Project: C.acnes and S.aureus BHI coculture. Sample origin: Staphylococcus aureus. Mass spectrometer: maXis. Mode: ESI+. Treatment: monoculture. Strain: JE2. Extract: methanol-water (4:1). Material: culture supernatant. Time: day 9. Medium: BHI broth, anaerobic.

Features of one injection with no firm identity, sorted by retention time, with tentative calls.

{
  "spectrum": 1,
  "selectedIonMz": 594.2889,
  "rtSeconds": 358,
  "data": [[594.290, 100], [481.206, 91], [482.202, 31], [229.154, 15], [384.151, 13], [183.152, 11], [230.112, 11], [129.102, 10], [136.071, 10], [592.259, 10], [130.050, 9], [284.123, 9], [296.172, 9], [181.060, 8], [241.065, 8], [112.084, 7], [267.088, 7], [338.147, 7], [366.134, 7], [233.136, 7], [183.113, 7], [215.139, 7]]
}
Ion formula probably C29H41N5NaO7+. A better scan would help confirm this. (p = 0.73).
Peak formulas, by exact mass: m/z 112.084 C3H11N3Na+ | m/z 129.102 C6H13N2O+ | m/z 130.050 C5H8NO3+ | m/z 136.071 C3H10N3O3+ | m/z 181.060 C8H9N2O3+ | m/z 215.139 C13H20NaO+ | m/z 229.154 C11H21N2O3+ | m/z 230.112 C9H16N3O4+ | m/z 233.136 C10H18N4NaO+ | m/z 267.088 C17H12N2Na+ | m/z 296.172 C16H23N3NaO+ | m/z 594.290 C29H41N5NaO7+ (precursor)

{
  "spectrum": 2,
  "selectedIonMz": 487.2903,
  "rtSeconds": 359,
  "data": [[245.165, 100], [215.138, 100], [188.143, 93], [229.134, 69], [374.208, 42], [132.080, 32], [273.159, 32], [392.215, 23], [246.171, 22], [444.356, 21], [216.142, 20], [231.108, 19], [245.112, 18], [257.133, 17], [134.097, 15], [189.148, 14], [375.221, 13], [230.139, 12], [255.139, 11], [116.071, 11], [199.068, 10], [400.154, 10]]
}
Likely formula C26H38N4O5 ([M+H]+, ion C26H39N4O5+). A better scan would help confirm this. (p = 0.73).
Peak formulas, by exact mass: m/z 132.080 C9H10N+ | m/z 188.143 C13H18N+ | m/z 215.138 C10H19N2O3+ | m/z 231.108 C8H15N4O4+ | m/z 245.112 C10H17N2O5+ | m/z 245.165 C15H21N2O+ | m/z 273.159 C16H21N2O2+ | m/z 392.215 C20H30N3O5+ loss of C6H9N

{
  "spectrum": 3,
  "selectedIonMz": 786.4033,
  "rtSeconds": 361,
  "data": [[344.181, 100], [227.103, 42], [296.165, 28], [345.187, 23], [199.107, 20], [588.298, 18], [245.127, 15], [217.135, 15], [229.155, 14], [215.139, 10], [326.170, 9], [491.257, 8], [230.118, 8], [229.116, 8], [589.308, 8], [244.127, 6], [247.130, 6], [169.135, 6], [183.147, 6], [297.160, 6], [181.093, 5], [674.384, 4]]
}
Likely formula C38H55N7O11 ([M+H]+, ion C38H56N7O11+). (p = 0.78).
Peak formulas, by exact mass: m/z 183.147 C10H19N2O+ | m/z 199.107 C9H15N2O3+ | m/z 227.103 C11H11N6+ | m/z 229.155 C11H21N2O3+ | m/z 244.127 C10H18N3O4+ | m/z 245.127 C14H17N2O2+ | m/z 491.257 C22H39N2O10+

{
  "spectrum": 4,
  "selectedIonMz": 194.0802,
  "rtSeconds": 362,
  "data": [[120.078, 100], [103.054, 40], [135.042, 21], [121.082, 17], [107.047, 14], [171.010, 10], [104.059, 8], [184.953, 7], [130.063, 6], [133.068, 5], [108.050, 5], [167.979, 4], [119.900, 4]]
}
Ion formula C10H12NO3+; adduct and structure open. A better scan would help confirm this.

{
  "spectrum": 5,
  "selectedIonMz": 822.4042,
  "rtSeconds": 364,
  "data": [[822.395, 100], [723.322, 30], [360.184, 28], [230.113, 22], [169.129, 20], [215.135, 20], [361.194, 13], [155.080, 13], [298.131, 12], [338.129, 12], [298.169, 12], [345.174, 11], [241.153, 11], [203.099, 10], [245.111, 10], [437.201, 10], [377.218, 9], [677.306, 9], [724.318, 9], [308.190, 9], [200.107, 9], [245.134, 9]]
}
Ion formula probably C39H57N7NaO11+. Another ion of the same compound would help confirm this. (p = 0.60).
Peak formulas, by exact mass: m/z 155.080 C5H9N5O+• | m/z 169.129 C7H18N2NaO+ | m/z 203.099 C6H16N2NaO4+ | m/z 215.135 C8H20N2NaO3+ | m/z 241.153 C12H21N2O3+ | m/z 298.169 C9H24N5O6+ | m/z 723.322 C37H47N4O11+ loss of C2H10N3Na | m/z 724.318 C36H46N5O11+ loss of C3H11N2Na | m/z 822.395 C39H57N7NaO11+ (precursor)

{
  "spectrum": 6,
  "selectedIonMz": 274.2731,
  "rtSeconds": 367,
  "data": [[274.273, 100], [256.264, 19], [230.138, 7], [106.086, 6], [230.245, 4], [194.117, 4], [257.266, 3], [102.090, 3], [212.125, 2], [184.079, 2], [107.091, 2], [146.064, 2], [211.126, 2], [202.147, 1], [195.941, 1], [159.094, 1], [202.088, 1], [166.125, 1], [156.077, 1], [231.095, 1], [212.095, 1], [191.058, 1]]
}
Ion formula probably C16H36NO2+.

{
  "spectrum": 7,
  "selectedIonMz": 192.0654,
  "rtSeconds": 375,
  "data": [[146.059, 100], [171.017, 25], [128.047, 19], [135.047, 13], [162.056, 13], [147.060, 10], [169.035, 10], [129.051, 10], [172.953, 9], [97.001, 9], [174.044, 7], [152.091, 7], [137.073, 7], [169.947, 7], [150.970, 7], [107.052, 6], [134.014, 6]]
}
Likely formula C10H9NO3 ([M+H]+, ion C10H10NO3+). (p = 0.90).
Peak formulas, by exact mass: m/z 146.059 C9H8NO+ loss of CH2O2

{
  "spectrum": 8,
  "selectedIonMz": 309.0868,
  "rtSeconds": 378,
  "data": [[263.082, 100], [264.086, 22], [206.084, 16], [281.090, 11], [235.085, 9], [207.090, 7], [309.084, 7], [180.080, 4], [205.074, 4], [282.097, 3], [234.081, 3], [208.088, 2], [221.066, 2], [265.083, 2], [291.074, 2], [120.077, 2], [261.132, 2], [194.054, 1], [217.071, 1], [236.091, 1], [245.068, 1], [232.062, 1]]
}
Ion formula C17H13N2O4+; adduct and structure open. A better scan would help confirm this.
